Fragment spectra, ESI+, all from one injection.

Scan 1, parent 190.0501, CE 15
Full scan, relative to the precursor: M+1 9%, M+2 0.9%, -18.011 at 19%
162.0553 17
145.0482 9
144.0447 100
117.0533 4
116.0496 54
Likely Kynurenic acid, O=C(O)c1cc(=O)c2ccccc2[nH]1 (C10H7NO3, [M+H]+). Class: Quinolines and derivatives. RT = 2.0 min.
Peak formulas, by exact mass: 116.0496 C8H6N+; 144.0447 C9H6NO+; 162.0553 C9H8NO2+
Chance of each structure for C10H7NO3 [M+H]+: Kynurenic acid, O=C(O)c1cc(=O)c2ccccc2[nH]1: 89%; other: 11%

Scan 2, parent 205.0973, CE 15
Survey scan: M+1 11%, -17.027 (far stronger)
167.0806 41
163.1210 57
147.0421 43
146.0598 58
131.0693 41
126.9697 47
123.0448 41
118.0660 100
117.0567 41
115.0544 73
Ion formula C11H13N2O2+; adduct and structure open. RT = 2.0 min

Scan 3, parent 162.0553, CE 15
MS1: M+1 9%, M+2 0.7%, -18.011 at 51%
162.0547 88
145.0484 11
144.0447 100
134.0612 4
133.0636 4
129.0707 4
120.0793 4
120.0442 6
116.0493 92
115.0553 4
Likely formula C9H7NO2 ([M+H]+, ion C9H8NO2+). This scan alone may not settle the call. RT = 2.0 min.
Peak formulas, by exact mass: 116.0493 C8H6N+; 120.0442 C7H6NO+; 144.0447 C9H6NO+; 162.0547 C9H8NO2+ precursor
Chance of each structure for C9H7NO2 [M+H]+: 2,4-Quinolinediol, Oc1cc(O)c2ccccc2n1: 19%; 2,8-Quinolinediol, O=c1ccc2cccc(O)c2[nH]1: 5%; quinoline-2,6-diol, Oc1ccc2nc(O)ccc2c1: 4%; 7-hydroxy-1H-quinolin-2-one, O=c1ccc2ccc(O)cc2[nH]1: 3%; other: 69%

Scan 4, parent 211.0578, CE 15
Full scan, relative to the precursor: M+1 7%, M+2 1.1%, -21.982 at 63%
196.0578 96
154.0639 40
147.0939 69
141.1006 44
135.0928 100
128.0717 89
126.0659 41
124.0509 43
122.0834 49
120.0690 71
Not annotated. RT = 2.0 min

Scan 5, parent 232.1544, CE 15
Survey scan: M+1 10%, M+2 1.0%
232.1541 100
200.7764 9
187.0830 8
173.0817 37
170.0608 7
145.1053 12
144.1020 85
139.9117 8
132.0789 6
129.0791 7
Tentative composition C11H22NO4+. RT = 1.8 min.
Peak formulas, by exact mass: 144.1020 C7H14NO2+; 173.0817 C8H13O4+; 232.1541 C11H22NO4+ precursor

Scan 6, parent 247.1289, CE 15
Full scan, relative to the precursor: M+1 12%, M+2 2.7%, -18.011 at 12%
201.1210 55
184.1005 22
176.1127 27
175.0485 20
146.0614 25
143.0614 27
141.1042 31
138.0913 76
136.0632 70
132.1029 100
Tentative composition C10H19N2O5+. This scan alone may not settle the call. RT = 1.8 min

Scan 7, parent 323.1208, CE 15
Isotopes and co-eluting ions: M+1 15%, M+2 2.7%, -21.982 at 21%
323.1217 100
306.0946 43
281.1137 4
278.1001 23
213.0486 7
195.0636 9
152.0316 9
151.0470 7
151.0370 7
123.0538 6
Tentative composition C13H20N2NaO6+. This spectrum alone may not be enough to confirm it. RT = 1.9 min.
Peak formulas, by exact mass: 123.0538 C4H8N2NaO+; 151.0370 C6H8NaO3+; 151.0470 C5H8N2NaO2+; 152.0316 C5H7NNaO3+; 195.0636 C8H12NaO4+; 213.0486 C6H10N2NaO5+; 278.1001 C12H17NNaO5+; 281.1137 C13H17N2O5+; 306.0946 C13H17NNaO6+; 323.1217 C13H20N2NaO6+ precursor

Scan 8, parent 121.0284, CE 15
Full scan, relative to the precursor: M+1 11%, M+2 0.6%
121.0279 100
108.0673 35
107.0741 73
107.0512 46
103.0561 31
Tentative composition C7H5O2+. Possibly formed in the source. Much of the strong signal is not assigned to this ion. RT = 1.9 min

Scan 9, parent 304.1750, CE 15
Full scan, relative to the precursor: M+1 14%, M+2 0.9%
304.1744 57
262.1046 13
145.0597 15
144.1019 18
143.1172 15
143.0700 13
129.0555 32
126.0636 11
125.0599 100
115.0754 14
A weak lead: CAR 7:1;O2, C14H25NO6, [M+H]+. This scan alone may not settle the call. RT = 1.9 min.
Peak formulas, by exact mass: 115.0754 C6H11O2+; 125.0599 C7H9O2+; 129.0555 C6H9O3+; 143.0700 C7H11O3+; 144.1019 C7H14NO2+; 304.1744 C14H26NO6+ precursor

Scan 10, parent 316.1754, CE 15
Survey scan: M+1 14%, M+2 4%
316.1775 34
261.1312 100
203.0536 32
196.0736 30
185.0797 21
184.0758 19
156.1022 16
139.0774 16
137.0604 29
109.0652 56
A weak lead: CAR 8:2;O2, C15H25NO6, [M+H]+. This scan alone may not settle the call. RT = 2.0 min.
Peak formulas, by exact mass: 109.0652 C7H9O+; 137.0604 C8H9O2+; 156.1022 C8H14NO2+; 184.0758 C12H10NO+; 185.0797 C9H13O4+; 203.0536 C8H11O6+; 261.1312 C12H21O6+; 316.1775 C15H26NO6+ precursor

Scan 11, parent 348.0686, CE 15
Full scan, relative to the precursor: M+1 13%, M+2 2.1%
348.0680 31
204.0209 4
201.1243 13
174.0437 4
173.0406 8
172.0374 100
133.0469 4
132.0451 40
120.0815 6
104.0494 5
Likely formula C14H15NO8 ([M+Na]+, ion C14H15NNaO8+). Class: Organooxygen compounds. This scan alone may not settle the call. RT = 1.8 min.
Peak formulas, by exact mass: 104.0494 C7H6N+; 120.0815 C8H10N+; 132.0451 C8H6NO+; 172.0374 C8H7NNaO2+; 348.0680 C14H15NNaO8+ precursor

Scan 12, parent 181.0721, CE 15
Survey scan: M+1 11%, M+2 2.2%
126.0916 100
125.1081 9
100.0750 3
Ion formula C7H9N4O2+; adduct and structure open. This scan alone may not settle the call. Much of the strong signal is not assigned to this ion. RT = 1.9 min

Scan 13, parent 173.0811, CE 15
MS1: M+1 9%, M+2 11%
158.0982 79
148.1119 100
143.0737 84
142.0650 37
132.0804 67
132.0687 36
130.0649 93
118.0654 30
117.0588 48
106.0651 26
Small ions: 118.0654 C8H8N+, 106.0651 C7H8N+. RT = 1.8 min

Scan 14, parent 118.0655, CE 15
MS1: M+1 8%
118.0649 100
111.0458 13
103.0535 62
Ion formula C8H8N+; adduct and structure open. Possibly formed in the source. RT = 2.0 min

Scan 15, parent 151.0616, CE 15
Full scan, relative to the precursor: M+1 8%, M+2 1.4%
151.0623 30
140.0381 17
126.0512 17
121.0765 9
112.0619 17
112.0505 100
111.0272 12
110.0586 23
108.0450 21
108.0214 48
Tentative composition C6H7N4O+. This scan alone may not settle the call. RT = 1.8 min

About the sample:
Instrument: Waters SYNAPT G2-S
